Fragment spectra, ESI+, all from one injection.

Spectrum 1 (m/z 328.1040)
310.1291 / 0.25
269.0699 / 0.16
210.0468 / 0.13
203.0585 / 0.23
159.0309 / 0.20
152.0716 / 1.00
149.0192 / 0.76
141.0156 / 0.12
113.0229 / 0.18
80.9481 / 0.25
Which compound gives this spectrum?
Neutral losses: C6H8O6 to 152.0716. Formula: undetermined. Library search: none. Retention time: 0.5 min.

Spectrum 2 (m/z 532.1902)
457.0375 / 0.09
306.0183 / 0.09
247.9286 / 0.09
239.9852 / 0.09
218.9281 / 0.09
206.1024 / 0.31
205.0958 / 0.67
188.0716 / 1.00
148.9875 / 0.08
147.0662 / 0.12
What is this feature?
Tentative composition C26H31FN3O6S+. A better scan would help confirm this. Confidence 0.78. Retention time: 1.0 min.
Assigned peaks: 147.0662: C6H11O4+; 148.9875: C4H2FO5+; 206.1024: C8H16NO5+

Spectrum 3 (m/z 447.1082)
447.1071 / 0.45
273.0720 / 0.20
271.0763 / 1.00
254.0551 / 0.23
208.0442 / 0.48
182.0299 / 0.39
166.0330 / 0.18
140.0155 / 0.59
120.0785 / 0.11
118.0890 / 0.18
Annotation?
Neutral losses: C6H8O6 to 271.0763. Formula: undetermined. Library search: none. Retention time: 1.2 min.

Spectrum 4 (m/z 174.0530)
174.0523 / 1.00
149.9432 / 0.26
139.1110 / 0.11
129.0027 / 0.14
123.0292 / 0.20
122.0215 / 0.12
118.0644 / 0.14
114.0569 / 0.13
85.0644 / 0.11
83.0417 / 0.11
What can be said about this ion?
Formula: undetermined. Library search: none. Retention time: 1.6 min.

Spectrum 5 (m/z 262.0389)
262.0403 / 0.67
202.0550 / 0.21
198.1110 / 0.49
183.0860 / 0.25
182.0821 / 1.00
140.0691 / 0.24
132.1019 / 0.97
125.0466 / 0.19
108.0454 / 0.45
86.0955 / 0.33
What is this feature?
Neutral losses: SO3 to 182.0821. Formula: undetermined. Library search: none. Retention time: 2.0 min.

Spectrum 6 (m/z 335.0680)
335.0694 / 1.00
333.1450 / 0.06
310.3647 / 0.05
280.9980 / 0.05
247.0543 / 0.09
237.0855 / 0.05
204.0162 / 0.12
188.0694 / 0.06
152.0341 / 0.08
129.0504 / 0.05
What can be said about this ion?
The ion is C13H16N2NaO5S+. This ion alone may not settle the call. Retention time: 2.5 min.

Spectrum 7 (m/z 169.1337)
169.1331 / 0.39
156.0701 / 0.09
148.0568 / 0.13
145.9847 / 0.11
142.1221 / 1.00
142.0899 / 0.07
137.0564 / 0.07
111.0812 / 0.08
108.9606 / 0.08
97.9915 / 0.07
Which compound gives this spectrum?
Tentative composition C9H17N2O+. Confidence 0.66. Retention time: 3.3 min.
Assigned peaks: 111.0812: C7H11O+ loss of C2H6N2; 142.1221: C8H16NO+ loss of HCN; 169.1331: precursor

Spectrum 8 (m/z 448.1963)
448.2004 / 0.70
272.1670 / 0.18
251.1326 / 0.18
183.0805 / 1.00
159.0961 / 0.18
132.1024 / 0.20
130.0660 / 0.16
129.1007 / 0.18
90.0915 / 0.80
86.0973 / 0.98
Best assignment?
Fragments with one fitting formula: 132.1024 C6H14NO2+, 90.0915 C4H12NO+. Formula: undetermined. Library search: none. Retention time: 3.3 min.

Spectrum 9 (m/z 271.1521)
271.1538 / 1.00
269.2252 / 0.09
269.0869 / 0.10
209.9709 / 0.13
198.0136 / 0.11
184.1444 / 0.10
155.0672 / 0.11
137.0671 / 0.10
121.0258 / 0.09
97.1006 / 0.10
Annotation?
Formula: undetermined. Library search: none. Retention time: 3.3 min.

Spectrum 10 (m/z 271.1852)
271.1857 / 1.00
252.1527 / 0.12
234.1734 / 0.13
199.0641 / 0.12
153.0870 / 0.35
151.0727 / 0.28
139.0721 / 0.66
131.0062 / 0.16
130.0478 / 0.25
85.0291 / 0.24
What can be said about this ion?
Formula: undetermined. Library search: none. Retention time: 3.7 min.

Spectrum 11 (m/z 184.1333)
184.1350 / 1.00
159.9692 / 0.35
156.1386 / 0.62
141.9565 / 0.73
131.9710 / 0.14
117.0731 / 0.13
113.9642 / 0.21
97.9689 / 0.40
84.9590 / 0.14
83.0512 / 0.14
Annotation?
Neutral losses: CO to 156.1386. Fragments with one fitting formula: 156.1386 C9H18NO+. Formula: undetermined. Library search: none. Retention time: 3.8 min.

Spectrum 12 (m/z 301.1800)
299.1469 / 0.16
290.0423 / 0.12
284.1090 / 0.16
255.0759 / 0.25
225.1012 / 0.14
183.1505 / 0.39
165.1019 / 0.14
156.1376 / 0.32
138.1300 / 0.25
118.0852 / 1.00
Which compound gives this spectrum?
Fragments with one fitting formula: 165.1019 C9H13N2O+. Formula: undetermined. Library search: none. Retention time: 3.9 min.

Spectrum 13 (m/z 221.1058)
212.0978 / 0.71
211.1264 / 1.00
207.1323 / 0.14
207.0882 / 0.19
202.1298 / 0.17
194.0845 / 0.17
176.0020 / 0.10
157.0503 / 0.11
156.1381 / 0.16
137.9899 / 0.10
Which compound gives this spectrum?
Fragments with one fitting formula: 156.1381 C9H18NO+. Formula: undetermined. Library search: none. Retention time: 3.9 min.

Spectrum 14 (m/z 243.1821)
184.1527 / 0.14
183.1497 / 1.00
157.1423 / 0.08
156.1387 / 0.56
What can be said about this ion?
Fragments with one fitting formula: 156.1387 C9H18NO+. Candidate ion formulas, none certain: C11H23N4O2+ 0.10. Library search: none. Retention time: 3.9 min.

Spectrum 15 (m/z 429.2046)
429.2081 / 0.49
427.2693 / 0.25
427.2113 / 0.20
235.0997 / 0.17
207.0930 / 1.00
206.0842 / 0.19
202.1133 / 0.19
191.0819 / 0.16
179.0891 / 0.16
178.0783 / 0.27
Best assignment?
Formula: undetermined. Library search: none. Retention time: 4.0 min.

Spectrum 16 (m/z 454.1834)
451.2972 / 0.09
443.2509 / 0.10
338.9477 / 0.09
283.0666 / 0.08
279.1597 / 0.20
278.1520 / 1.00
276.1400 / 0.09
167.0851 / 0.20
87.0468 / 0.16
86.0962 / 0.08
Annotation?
Tentative composition C23H29NNaO7+. This ion alone may not settle the call. Confidence 0.87. Retention time: 4.1 min.
Assigned peaks: 86.0962: C5H12N+; 167.0851: C13H11+; 278.1520: C17H21NNaO+ loss of C6H8O6; 279.1597: C16H23O4+ loss of C7H6NNaO3

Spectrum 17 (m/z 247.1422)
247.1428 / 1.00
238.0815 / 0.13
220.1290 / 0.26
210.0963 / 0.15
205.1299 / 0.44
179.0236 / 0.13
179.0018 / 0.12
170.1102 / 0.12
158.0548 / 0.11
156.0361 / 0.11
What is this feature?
Tentative composition C12H20N2NaO2+. This ion alone may not settle the call. Retention time: 4.2 min.

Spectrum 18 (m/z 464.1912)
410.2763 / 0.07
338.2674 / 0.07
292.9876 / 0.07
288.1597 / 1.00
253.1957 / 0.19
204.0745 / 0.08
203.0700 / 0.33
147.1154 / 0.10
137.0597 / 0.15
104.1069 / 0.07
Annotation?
The ion is C23H30NO9+. A better scan would help confirm this. Confidence 0.91. Retention time: 4.5 min.
Assigned peaks: 104.1069: C5H14NO+; 137.0597: C8H9O2+; 203.0700: C12H11O3+; 253.1957: C19H25+; 288.1597: C17H22NO3+ loss of C6H8O6

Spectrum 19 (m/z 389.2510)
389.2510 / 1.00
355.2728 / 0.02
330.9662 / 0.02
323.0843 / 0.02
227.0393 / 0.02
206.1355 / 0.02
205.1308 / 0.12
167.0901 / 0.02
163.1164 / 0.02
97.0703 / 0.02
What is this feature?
Formula: undetermined. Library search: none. Retention time: 4.6 min.

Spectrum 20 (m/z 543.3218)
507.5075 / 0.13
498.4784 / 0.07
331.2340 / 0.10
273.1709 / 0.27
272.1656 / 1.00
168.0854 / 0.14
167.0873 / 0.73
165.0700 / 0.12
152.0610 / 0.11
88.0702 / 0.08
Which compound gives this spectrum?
Tentative composition C34H43N2O4+. Retention time: 4.6 min.

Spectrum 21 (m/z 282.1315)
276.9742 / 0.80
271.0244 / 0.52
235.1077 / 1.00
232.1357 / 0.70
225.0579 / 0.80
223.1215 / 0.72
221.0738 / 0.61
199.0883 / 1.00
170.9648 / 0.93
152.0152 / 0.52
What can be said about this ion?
Tentative composition C12H21NNaO5+. This ion alone may not settle the call. Some main peaks are unassigned, so the spectrum may be mixed. Retention time: 4.7 min.

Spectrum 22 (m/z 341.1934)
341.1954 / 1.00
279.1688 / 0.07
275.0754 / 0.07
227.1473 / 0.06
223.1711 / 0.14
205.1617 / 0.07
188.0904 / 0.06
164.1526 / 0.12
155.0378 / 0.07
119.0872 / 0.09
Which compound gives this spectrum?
Formula: undetermined. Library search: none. Retention time: 4.7 min.

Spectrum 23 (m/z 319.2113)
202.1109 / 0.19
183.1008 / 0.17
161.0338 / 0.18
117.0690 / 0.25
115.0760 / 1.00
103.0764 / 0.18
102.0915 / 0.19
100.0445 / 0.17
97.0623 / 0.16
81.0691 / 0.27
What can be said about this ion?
Fragments with one fitting formula: 102.0915 C5H12NO+. Formula: undetermined. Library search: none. Retention time: 4.7 min.

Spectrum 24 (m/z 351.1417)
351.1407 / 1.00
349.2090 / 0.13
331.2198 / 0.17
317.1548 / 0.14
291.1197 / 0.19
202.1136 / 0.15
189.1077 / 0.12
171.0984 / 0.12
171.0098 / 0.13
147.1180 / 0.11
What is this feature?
Tentative composition C16H24NaO7+. Retention time: 4.8 min.

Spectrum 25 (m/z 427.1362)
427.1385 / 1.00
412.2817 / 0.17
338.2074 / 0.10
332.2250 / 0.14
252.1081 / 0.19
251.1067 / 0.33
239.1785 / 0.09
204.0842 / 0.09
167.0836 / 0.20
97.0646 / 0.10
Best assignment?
Fragments with one fitting formula: 97.0646 C6H9O+. Formula: undetermined. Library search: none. Retention time: 4.8 min.

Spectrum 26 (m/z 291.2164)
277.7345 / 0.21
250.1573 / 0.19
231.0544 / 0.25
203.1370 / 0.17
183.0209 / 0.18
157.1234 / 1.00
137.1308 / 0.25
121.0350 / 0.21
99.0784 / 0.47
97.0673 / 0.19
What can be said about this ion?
Formula: undetermined. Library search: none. Retention time: 5.2 min.

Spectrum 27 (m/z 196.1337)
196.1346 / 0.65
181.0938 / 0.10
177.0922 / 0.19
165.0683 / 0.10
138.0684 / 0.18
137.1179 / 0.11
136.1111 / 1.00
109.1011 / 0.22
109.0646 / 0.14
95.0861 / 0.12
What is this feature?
Tentative composition C11H18NO2+. Retention time: 5.2 min.

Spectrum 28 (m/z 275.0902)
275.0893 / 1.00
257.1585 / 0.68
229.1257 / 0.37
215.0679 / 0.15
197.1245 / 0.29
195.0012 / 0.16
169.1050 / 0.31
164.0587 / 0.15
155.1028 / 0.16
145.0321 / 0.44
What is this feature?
Neutral losses: C2H4O2 to 215.0679. Formula: undetermined. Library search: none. Retention time: 5.3 min.

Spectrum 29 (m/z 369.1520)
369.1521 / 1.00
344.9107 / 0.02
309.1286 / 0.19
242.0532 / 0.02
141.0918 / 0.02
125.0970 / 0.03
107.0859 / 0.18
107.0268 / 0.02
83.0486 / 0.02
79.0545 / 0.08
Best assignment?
Tentative composition C16H26NaO8+. Confidence 0.83. Retention time: 5.4 min.
Assigned peaks: 79.0545: C6H7+; 83.0486: C5H7O+; 107.0859: C8H11+; 125.0970: C8H13O+; 141.0918: C8H13O2+; 369.1521: precursor

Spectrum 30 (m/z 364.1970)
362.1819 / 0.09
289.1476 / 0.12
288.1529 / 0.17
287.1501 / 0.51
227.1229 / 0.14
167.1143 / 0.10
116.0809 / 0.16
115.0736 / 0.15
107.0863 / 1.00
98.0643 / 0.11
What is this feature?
Tentative composition C16H30NO8+. Retention time: 5.4 min.

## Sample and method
Organism: Homo sapiens
Acquired on: maXis 4G
Preparation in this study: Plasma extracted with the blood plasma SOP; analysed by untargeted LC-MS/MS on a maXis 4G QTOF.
Run details: material: blood plasma; clinical group: healthy
Dataset: Nobel twin study blood plasma
